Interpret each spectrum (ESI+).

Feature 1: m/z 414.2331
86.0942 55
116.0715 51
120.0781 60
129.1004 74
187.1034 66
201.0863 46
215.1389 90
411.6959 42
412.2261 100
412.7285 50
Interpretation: No annotation. Observed at 3.4 min.

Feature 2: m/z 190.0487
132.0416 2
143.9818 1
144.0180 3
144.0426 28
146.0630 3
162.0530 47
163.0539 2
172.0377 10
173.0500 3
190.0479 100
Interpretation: [M+H]+ of C10H7NO3; best candidate, uncertain: Kynurenic acid, O=C(O)c1cc(=O)c2ccccc2[nH]1. This scan alone may not settle the call. Observed at 3.4 min.
Chance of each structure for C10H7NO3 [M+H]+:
- 0.53 Kynurenic acid, O=C(O)c1cc(=O)c2ccccc2[nH]1
- 0.10 8-hydroxy-2-quinolinecarboxylic acid, O=C(O)c1ccc2cccc(O)c2n1
- 0.37 something else
Fragment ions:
- 190.0479 C10H8NO3+ (precursor)
- 172.0377 C10H6NO2+ (loss of H2O)
- 162.0530 C9H8NO2+ (loss of CO)
- 144.0426 C9H6NO+ (loss of CH2O2)

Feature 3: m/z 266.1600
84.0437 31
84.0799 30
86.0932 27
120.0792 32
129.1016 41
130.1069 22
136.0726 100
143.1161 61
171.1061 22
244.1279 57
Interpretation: Low-mass fragments fit 129.1016 C6H13N2O+, 120.0792 C8H10N+, 84.0799 C5H10N+. Often a marker: 120.0792 (phenylalanine immonium), 84.0799 (lysine or pipecolate immonium); isomers are possible. Observed at 3.4 min.

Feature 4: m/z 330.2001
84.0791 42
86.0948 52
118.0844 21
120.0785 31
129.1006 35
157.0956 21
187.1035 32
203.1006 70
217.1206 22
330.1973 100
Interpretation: Ion formula probably C15H28N3O5+. This scan alone may not settle the call. Observed at 3.4 min.
Chance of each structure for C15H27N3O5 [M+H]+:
- 0.25 Thr-Pro-Ile, CCC(C)C(NC(=O)C1CCCN1C(=O)C(N)C(C)O)C(=O)O
- 0.07 Thr-Pro-Leu, CC(C)CC(NC(=O)C1CCCN1C(=O)C(N)C(C)O)C(=O)O
- 0.03 CCC(C)C(NC(=O)C1CCCCN1C(=O)C(N)CO)C(=O)O
- 0.65 something else
Fragment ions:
- 330.1973 C15H28N3O5+ (precursor)
- 217.1206 C14H17O2+
- 203.1006 C8H15N2O4+
- 157.0956 C7H13N2O2+
- 129.1006 C6H13N2O+
- 120.0785 C8H10N+
- 118.0844 C5H12NO2+
- 86.0948 C5H12N+
- 84.0791 C5H10N+

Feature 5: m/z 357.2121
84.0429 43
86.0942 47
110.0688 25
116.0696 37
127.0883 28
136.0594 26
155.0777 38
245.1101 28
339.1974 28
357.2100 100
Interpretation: Ion formula probably C16H29N4O5+. This spectrum alone may not be enough to confirm it. Observed at 3.4 min.

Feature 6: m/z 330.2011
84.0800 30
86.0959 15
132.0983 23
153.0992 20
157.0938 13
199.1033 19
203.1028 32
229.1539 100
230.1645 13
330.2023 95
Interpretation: Low-mass fragments fit 86.0959 C5H12N+, 84.0800 C5H10N+. Often a marker: 84.0800 (lysine or pipecolate immonium); isomers are possible. Observed at 3.5 min.

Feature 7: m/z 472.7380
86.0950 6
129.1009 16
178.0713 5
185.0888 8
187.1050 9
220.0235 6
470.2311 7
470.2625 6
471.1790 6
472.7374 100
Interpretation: Low-mass fragments fit 86.0950 C5H12N+. Often a marker: 86.0950 (leucine or isoleucine immonium); isomers are possible. Observed at 3.5 min.

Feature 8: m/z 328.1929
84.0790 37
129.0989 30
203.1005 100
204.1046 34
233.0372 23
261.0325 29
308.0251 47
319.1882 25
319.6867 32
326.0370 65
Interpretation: Low-mass fragments fit 84.0790 C5H10N+. Often a marker: 84.0790 (lysine or pipecolate immonium); isomers are possible. Observed at 3.5 min.

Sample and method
Organism: Mus musculus
Mass spectrometer: Bruker impact HD (Q-TOF)
Preparation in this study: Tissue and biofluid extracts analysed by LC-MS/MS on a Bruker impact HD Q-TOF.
This injection: time: embryonic day 17.5
Project: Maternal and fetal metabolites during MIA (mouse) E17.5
Keywords: Microbiome, pregnancy, fetomaternal
